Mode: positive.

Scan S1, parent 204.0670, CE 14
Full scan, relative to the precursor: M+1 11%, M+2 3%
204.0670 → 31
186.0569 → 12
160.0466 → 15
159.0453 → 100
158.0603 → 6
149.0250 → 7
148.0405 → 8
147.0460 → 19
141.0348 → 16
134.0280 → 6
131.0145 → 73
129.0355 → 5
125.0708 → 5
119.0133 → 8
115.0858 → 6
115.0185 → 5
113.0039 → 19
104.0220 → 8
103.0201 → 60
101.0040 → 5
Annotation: Mass differences fit H2O to 186.0569, CH3NO to 159.0453, C3H9NO2 to 113.0039. Ranked ion formulas (unconfirmed): C8H14NO3S+ 0.92. Assuming C8H14NO3S+: fragments: 186.0569 C8H12NO2S+, 159.0453 C7H11O2S+, 149.0250 C5H9O3S+, 148.0405 C5H10NO2S+, 147.0460 C6H11O2S+, 141.0348 C7H9OS+, 131.0145 C5H7O2S+, 129.0355 C6H9OS+, 113.0039 C5H5OS+, 103.0201 C4H7OS+, 101.0040 C4H5OS+. RT = 16.8 min

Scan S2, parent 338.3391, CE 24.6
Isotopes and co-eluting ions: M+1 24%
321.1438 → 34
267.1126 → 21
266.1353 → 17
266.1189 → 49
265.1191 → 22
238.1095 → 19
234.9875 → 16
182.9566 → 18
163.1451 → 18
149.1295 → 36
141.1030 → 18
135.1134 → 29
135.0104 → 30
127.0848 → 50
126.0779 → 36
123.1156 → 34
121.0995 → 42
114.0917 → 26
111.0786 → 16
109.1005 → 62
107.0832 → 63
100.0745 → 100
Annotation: Tentative composition C22H44NO+. Much of the strong signal is not assigned to this ion. RT = 16.6 min

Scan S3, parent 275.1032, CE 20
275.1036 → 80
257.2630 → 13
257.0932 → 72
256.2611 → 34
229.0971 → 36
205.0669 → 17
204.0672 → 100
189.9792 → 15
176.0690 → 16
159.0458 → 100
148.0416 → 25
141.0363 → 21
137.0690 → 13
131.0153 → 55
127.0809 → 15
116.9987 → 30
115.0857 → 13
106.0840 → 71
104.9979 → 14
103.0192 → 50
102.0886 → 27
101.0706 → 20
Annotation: Mass differences fit H2O to 257.0932, CH2O2 to 229.0971. By mass alone: 115.0857 C5H11N2O+. Ranked ion formulas (unconfirmed): C11H19N2O4S+ 0.29. RT = 16.7 min

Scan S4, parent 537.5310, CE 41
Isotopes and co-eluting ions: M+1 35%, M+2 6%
283.2793 → 11
282.2771 → 100 = C18H36NO+
281.2936 → 10
Annotation: Tentatively N-[2-(hexadecanoylamino)ethyl]hexadecanamide, CCCCCCCCCCCCCCCC(=O)NCCNC(=O)CCCCCCCCCCCCCCC or a related isomer (C34H68N2O2, [M+H]+). Class: Fatty Acyls. Estimated probability 0.67. RT = 16.9 min.
Chance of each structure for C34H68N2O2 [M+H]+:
- N-[2-(hexadecanoylamino)ethyl]hexadecanamide, CCCCCCCCCCCCCCCC(=O)NCCNC(=O)CCCCCCCCCCCCCCC: 67%
- other: 33%

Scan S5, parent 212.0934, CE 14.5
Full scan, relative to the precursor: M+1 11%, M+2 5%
212.0933 → 62 = C7H18NO4S+ (precursor)
193.1327 → 11
184.1034 → 6
178.0668 → 9
176.0716 → 100 = C7H14NO2S+ (2 H2O lost)
169.0788 → 11
167.0553 → 8
159.0436 → 12
158.0607 → 12
158.0303 → 8
156.1203 → 11
153.0612 → 8
147.0480 → 6
142.0969 → 11
135.1148 → 7
135.0094 → 27 = C4H7O3S+ (C3H11NO lost)
134.0242 → 9
123.0113 → 21
121.0307 → 14 = C4H9O2S+ (C3H9NO2 lost)
119.0612 → 14
104.9995 → 9 = C3H5O2S+
103.0189 → 8
Annotation: Tentative composition C7H18NO4S+. Estimated probability 0.57. RT = 16.7 min

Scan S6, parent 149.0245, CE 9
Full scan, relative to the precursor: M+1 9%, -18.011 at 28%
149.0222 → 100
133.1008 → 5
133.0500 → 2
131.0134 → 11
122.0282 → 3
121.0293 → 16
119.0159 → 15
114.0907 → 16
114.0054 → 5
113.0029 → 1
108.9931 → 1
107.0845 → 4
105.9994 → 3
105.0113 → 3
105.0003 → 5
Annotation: Mass differences fit H2O to 131.0134, CO to 121.0293. RT = 16.8 min

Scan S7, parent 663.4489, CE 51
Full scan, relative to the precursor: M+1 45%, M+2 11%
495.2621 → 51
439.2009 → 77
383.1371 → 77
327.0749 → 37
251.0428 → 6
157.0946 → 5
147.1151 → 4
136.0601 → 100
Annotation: Composition C42H64O4P+; not identified further. A better scan would help confirm this. RT = 16.9 min

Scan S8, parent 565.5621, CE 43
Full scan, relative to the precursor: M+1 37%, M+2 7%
311.3130 → 5
310.3077 → 82 = C20H40NO+
309.3236 → 9 = C20H41N2+
283.2791 → 13
282.2766 → 100 = C18H36NO+
281.2925 → 8 = C18H37N2+
143.0820 → 4
Annotation: Likely N-[2-(hexadecanoylamino)ethyl]octadecanamide, CCCCCCCCCCCCCCCCCC(=O)NCCNC(=O)CCCCCCCCCCCCCCC or a close isomer (C36H72N2O2, [M+H]+). Estimated probability 0.71. RT = 17.0 min.
Chance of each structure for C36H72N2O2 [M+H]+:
- N-[2-(hexadecanoylamino)ethyl]octadecanamide, CCCCCCCCCCCCCCCCCC(=O)NCCNC(=O)CCCCCCCCCCCCCCC: 71%
- other: 29%

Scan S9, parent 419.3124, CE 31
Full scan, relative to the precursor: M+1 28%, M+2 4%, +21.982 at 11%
155.0800 → 7
150.0239 → 5
149.0215 → 100 = C8H5O3+
135.0096 → 4
121.0284 → 6
119.0837 → 6 = C9H11+
Annotation: Tentative composition C26H43O4+. A better scan would help confirm this. Estimated probability 0.79. RT = 16.7 min

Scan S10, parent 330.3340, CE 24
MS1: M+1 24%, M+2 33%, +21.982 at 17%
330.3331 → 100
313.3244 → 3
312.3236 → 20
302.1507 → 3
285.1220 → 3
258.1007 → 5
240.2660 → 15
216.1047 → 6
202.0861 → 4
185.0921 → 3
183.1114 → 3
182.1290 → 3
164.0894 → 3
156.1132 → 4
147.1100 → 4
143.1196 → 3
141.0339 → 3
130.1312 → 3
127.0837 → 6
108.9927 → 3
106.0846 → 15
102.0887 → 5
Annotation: Tentative composition C20H44NO2+. RT = 16.6 min

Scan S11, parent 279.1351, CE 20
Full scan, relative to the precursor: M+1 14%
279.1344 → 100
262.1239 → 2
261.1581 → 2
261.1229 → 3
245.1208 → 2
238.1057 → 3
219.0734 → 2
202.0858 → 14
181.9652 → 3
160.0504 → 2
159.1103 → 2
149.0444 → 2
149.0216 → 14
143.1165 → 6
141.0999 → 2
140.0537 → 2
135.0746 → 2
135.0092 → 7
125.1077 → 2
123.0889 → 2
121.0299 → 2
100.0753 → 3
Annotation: Mass differences fit H2O to 261.1229. By mass alone: 143.1165 C7H15N2O+, 100.0753 C5H10NO+. RT = 16.7 min

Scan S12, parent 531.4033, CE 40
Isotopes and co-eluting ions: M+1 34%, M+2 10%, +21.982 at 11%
167.0811 → 5
111.1154 → 5 = C8H15+
104.9987 → 100 = C3H5O2S+
104.1045 → 4
Annotation: Tentative composition C30H59O5S+. Class: Carboxylic acids and derivatives. Estimated probability 0.60. RT = 16.8 min.
Chance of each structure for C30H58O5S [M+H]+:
- Didodecyl 3,3'-sulphinylbispropionate, CCCCCCCCCCCCOC(=O)CC[S+]([O-])CCC(=O)OCCCCCCCCCCCC: 38%
- other: 62%

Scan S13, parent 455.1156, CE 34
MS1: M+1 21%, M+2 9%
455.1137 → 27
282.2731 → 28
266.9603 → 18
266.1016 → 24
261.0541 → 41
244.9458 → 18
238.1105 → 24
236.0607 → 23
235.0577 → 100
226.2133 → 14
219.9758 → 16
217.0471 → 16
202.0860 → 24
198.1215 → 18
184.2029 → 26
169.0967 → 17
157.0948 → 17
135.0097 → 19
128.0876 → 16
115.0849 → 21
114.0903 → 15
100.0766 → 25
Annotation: By mass alone: 114.0903 C6H12NO+. RT = 16.7 min

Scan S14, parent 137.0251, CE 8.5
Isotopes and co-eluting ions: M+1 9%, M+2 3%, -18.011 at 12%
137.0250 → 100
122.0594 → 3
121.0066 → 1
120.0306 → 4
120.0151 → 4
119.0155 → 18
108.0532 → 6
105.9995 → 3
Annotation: Mass differences fit H2O to 119.0155. RT = 17.0 min

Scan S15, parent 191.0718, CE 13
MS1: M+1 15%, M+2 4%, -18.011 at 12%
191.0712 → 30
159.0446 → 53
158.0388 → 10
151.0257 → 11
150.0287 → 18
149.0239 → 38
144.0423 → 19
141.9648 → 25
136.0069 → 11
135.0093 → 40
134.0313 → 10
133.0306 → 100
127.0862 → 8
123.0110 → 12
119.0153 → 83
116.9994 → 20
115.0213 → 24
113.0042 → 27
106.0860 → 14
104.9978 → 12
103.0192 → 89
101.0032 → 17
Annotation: Mass differences fit CH4O to 159.0446, C3H6 to 149.0239, C4H8 to 135.0093. RT = 16.8 min

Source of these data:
Sample origin: Homo sapiens
Acquired on: Agilent 6550 QTOF
Sample metadata: clinical group: unexplained infertility; method: HILIC positive mode; material: follicular fluid; fertility status: UI; sample source: Follicular fluid
Title: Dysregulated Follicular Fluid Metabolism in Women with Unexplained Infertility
